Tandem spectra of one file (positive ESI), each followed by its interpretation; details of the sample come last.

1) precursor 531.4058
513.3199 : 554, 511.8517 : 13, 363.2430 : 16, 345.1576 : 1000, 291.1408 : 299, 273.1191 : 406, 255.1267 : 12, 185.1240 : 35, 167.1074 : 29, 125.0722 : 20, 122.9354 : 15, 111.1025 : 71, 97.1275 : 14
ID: Ion formula probably C30H59O5S+. A better scan would help confirm this. Some main peaks are unassigned, so the spectrum may be mixed. Retention 1021 s.

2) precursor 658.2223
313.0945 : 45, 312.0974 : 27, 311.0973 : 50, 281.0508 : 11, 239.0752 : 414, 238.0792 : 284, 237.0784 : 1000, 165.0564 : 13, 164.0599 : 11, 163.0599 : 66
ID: Ranked ion formulas (unconfirmed): C31H36N3O13+ (score 0.13, explains 97%). Retention 1022 s.

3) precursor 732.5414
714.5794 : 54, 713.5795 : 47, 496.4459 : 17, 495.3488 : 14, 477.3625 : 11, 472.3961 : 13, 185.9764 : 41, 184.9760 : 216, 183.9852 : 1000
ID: Ion formula probably C40H77NO8P+. The selected precursor is its M+2 isotope peak. Retention 1024 s.

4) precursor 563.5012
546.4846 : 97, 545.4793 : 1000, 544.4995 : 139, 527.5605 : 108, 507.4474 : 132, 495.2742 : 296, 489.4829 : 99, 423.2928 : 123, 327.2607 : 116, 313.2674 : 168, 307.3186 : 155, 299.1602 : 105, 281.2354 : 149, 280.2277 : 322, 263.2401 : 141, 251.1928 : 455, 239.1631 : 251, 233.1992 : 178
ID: Composition C36H67O4+; not identified further. A better scan would help confirm this. Retention 1030 s.

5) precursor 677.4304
677.4272 : 96 [C42H62O5P+ precursor], 659.4203 : 276 [C42H60O4P+], 621.3687 : 560 [C38H54O5P+], 603.3586 : 418 [C38H52O4P+], 565.3065 : 1000 [C34H46O5P+], 551.3270 : 63 [C34H48O4P+], 547.2961 : 525 [C34H44O4P+], 509.2436 : 413 [C30H38O5P+], 495.2646 : 157 [C30H40O4P+], 491.2336 : 279 [C30H36O4P+], 471.2645 : 133 [C28H40O4P+], 453.1817 : 110 [C26H30O5P+], 435.1715 : 39, 415.2022 : 500 [C24H32O4P+], 359.1399 : 126 [C20H24O4P+], 203.1427 : 72 [C14H19O+], 184.0729 : 146, 147.0801 : 64 [C10H11O+]
ID: Ion formula probably C42H62O5P+. Estimated probability 0.51. Retention 1039 s.

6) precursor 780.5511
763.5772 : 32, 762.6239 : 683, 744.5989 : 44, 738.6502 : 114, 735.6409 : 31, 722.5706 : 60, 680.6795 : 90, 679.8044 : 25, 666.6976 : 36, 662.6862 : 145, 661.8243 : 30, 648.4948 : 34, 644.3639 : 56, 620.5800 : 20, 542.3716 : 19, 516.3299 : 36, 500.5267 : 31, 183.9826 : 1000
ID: Ion formula probably C44H79NO8P+. Some main peaks are unassigned, so the spectrum may be mixed. Retention 1039 s.

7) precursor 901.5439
901.5390 : 115 [C55H73N4O7+ precursor], 841.5210 : 27, 623.2477 : 1000 [C35H35N4O7+], 622.2399 : 443 [C35H34N4O7+•], 621.2301 : 11, 607.2548 : 26, 606.2462 : 23, 605.2368 : 10, 595.2526 : 18, 591.2198 : 18, 590.2122 : 10, 579.2585 : 34, 563.2268 : 933 [C33H31N4O5+], 562.2197 : 16, 547.2325 : 23
ID: [M+H]+ of C55H72N4O7; a weak lead is C=CC1=C(C)C2=NC1=CC1=NC(=C(CC)C1=CO)C=c1[nH]c3c(c1C)C(=O)C(O)(C(=O)OC)C=3C1=NC(=C2)C(C)C1CCC(=O)OCC=C(C)CCCC(C)CCCC(C)CCCC(C)C or something close to it. Estimated probability 0.50. Retention 1039 s.
Chance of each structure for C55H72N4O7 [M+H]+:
- C=CC1=C(C)C2=NC1=CC1=NC(=C(CC)C1=CO)C=c1[nH]c3c(c1C)C(=O)C(O)(C(=O)OC)C=3C1=NC(=C2)C(C)C1CCC(=O)OCC=C(C)CCCC(C)CCCC(C)CCCC(C)C 50%
- none of these 50%

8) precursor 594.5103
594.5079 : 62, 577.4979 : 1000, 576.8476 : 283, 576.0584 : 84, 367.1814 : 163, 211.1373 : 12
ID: Reads as inorganic or metal-containing ion. A better scan would help confirm this. Estimated probability 0.78. Retention 1043 s.

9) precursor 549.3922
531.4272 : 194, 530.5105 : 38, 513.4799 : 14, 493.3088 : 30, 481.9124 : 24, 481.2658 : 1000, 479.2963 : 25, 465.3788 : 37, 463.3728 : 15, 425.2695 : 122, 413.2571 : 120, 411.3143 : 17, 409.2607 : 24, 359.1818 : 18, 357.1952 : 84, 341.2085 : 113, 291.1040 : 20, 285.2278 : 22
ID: Ion formula probably C36H53O4+. A better scan would help confirm this. Some main peaks are unassigned, so the spectrum may be mixed. Retention 1045 s.

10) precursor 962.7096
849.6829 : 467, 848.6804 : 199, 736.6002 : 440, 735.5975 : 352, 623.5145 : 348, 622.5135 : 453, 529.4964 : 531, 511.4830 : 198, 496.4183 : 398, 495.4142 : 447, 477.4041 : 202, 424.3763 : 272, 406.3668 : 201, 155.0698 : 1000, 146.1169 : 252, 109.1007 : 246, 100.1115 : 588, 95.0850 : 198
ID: Small ions: 155.0698 C8H11O3+, 146.1169 C7H16NO2+, 109.1007 C8H13+, 100.1115 C6H14N+, 95.0850 C7H11+. Retention 1053 s.

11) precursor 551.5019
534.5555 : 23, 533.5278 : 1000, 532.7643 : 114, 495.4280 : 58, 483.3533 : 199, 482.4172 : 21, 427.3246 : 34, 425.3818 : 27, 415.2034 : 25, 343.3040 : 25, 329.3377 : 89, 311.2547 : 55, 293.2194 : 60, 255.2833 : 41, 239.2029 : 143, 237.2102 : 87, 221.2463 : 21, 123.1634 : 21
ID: Composition C35H67O4+; not identified further. A better scan would help confirm this. Some main peaks are unassigned, so the spectrum may be mixed. Retention 1055 s.

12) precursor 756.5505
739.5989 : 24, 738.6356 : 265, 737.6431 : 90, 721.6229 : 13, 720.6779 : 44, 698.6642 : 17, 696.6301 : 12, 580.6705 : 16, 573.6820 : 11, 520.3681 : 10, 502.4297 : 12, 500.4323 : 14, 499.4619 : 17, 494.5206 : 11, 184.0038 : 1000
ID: Ion formula probably C42H79NO8P+. A better scan would help confirm this. Retention 1057 s.

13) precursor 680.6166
662.6078 : 508 [C42H80NO4+], 644.5963 : 293 [C42H78NO3+], 458.3582 : 66, 440.3474 : 150, 355.2946 : 73, 308.2579 : 63 [C19H34NO2+], 300.2889 : 439 [C18H38NO2+], 282.2785 : 1000 [C18H36NO+], 280.2626 : 85 [C18H34NO+], 265.2518 : 209 [C18H33O+], 264.2679 : 421 [C18H34N+], 252.2682 : 97 [C17H34N+], 172.1077 : 103, 133.0967 : 200, 121.1009 : 58 [C9H13+], 116.0702 : 181 [C5H10NO2+], 115.0862 : 571, 95.0850 : 70 [C7H11+]
ID: Likely the lipid Cer 42:2;O4 (C42H81NO5, [M+H]+). Estimated probability 0.72. Retention 1059 s.

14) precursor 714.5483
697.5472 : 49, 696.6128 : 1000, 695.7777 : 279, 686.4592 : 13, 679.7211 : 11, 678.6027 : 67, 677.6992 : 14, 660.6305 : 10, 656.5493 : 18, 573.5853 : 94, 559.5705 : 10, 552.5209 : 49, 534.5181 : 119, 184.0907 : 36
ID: Ion formula probably C40H76NO9+. A better scan would help confirm this. Some main peaks are unassigned, so the spectrum may be mixed. Retention 1060 s.

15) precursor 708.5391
530.4918 : 46 [C35H64NO2+], 528.4760 : 127 [C35H62NO2+], 512.4818 : 59 [C35H62NO+], 510.4655 : 299 [C35H60NO+], 498.4662 : 135 [C34H60NO+], 482.4705 : 197 [C34H60N+], 348.2888 : 134 [C22H38NO2+], 330.2786 : 43 [C22H36NO+], 318.2783 : 56 [C21H36NO+], 294.2783 : 111 [C19H36NO+], 276.2679 : 1000 [C19H34N+], 259.2414 : 118 [C19H31+], 252.2316 : 375 [C16H30NO+], 235.2052 : 43 [C16H27O+], 184.0729 : 37, 147.1165 : 44 [C11H15+], 133.1008 : 45 [C10H13+], 95.0850 : 44 [C7H11+]
ID: A weak lead: HexCer 35:4;O2, C41H73NO8, [M+H]+. Estimated probability 0.64. Retention 1062 s.

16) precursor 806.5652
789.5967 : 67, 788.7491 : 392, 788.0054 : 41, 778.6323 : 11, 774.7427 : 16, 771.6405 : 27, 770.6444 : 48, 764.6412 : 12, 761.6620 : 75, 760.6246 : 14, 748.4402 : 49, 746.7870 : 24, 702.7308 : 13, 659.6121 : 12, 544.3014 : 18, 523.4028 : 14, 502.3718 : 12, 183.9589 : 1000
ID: Ion formula probably C46H81NO8P+. A better scan would help confirm this. Some main peaks are unassigned, so the spectrum may be mixed. Retention 1065 s.

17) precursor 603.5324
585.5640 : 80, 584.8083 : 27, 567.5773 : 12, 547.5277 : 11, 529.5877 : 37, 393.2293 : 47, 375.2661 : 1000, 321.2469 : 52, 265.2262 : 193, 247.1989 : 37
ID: Composition C39H71O4+; not identified further. A better scan would help confirm this. Some main peaks are unassigned, so the spectrum may be mixed. Retention 1086 s.

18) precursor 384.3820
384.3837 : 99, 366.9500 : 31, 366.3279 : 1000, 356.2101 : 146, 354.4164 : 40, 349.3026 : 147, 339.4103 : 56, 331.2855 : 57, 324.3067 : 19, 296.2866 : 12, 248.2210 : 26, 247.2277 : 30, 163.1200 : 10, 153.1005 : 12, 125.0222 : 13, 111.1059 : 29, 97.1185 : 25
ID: Ion formula probably C24H50NO2+. Some main peaks are unassigned, so the spectrum may be mixed. Retention 1088 s.

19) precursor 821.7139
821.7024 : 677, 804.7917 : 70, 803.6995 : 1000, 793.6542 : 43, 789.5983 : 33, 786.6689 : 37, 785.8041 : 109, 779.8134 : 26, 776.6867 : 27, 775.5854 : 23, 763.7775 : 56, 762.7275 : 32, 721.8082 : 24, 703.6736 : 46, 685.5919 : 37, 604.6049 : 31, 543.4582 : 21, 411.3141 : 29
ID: Ion formula probably C58H93O2+. Another ion of the same compound would help confirm this. Retention 1088 s.

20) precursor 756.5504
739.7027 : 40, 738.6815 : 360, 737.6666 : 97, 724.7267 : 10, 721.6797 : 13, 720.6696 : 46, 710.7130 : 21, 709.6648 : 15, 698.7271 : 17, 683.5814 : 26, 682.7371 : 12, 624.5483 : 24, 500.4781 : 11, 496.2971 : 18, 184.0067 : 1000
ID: Ion formula probably C42H79NO8P+. Class: Glycerophospholipids. A better scan would help confirm this. Estimated probability 0.84. Retention 1089 s.

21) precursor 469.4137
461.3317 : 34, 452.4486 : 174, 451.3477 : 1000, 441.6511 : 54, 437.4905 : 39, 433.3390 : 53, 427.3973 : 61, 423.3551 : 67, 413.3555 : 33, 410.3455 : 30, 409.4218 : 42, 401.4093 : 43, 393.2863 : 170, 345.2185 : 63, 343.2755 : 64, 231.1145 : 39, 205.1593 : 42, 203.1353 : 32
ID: Composition C31H53N2O+; not identified further. A better scan would help confirm this. Some main peaks are unassigned, so the spectrum may be mixed. Retention 1090 s.

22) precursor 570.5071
552.4968 : 768 [C34H66NO4+], 534.4866 : 367 [C34H64NO3+], 516.4755 : 61 [C34H62NO2+], 316.2834 : 96 [C18H38NO3+], 298.2731 : 579 [C18H36NO2+], 280.2625 : 1000 [C18H34NO+], 272.2577 : 164 [C16H34NO2+], 268.2628 : 56 [C17H34NO+], 263.2362 : 194 [C18H31O+], 262.2521 : 968 [C18H32N+], 250.2523 : 94 [C17H32N+], 245.2257 : 148 [C18H29+], 135.1165 : 51 [C10H15+], 133.1007 : 83 [C10H13+], 121.1007 : 69 [C9H13+], 119.0851 : 75 [C9H11+], 109.1007 : 69 [C8H13+], 95.0849 : 78 [C7H11+]
ID: Likely formula C34H67NO5 ([M+H]+, ion C34H68NO5+). Estimated probability 0.97. Retention 1100 s.

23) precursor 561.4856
561.4852 : 1000 [C36H65O4+ precursor], 543.4732 : 77 [C36H63O3+], 355.2734 : 65, 251.2362 : 142 [C17H31O+], 237.2206 : 189 [C16H29O+], 219.2102 : 84 [C16H27+], 163.1478 : 72 [C12H19+], 149.1320 : 150 [C11H17+], 137.1320 : 125 [C10H17+], 135.1164 : 311 [C10H15+], 123.1164 : 166 [C9H15+], 121.1007 : 295 [C9H13+], 111.1164 : 137 [C8H15+], 109.1007 : 242 [C8H13+], 107.0850 : 93 [C8H11+], 97.1005 : 194 [C7H13+], 95.0849 : 358 [C7H11+], 93.0694 : 86 [C7H9+]
ID: Ion formula probably C36H65O4+. Retention 1102 s.

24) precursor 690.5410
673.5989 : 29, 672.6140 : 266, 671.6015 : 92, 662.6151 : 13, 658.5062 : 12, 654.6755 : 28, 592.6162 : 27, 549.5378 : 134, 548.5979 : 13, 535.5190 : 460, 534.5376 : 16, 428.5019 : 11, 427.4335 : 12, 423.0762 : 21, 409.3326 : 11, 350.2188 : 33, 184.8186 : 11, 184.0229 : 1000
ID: Ion formula probably C38H77NO7P+. A better scan would help confirm this. Retention 1102 s.

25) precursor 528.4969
528.4987 : 76 [C32H66NO4+ precursor], 510.4872 : 1000 [C32H64NO3+], 492.4765 : 102 [C32H62NO2+], 288.2892 : 24, 284.2943 : 10, 283.2626 : 506 [C18H35O2+], 270.2786 : 259 [C17H36NO+], 258.2422 : 139 [C15H32NO2+], 252.2682 : 185 [C17H34N+], 240.2680 : 21, 240.2319 : 11, 109.1008 : 16, 95.0850 : 20
ID: A weak lead: Cer 32:0;O3, C32H65NO4, [M+H]+. Estimated probability 0.62. Retention 1103 s.

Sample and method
Source given for the study: soil microbial community
Mass spectrometer: LTQ Orbitrap Velos Pro
Preparation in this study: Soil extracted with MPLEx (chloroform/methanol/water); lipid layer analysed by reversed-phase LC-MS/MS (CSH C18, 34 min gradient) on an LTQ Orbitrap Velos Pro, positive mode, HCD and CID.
This injection: material: arid grassland soil; time: 90 min after wet-up; method: LC-MS/MS positive mode, reversed-phase lipidomics; treatment: rewetting with water to 19% gravimetric water
Project: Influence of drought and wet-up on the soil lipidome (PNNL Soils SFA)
